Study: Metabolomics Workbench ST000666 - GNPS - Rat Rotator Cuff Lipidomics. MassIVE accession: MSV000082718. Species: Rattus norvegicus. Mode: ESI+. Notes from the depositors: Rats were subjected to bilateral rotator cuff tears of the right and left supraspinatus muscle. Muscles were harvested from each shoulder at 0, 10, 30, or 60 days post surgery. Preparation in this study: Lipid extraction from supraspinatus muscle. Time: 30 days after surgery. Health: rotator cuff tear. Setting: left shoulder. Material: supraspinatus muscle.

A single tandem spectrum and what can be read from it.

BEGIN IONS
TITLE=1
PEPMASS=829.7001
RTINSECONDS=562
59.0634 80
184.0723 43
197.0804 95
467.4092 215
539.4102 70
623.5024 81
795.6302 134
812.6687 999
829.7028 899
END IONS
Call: Composition C51H93N2O6+; not identified further. Another ion of the same compound would help confirm this.
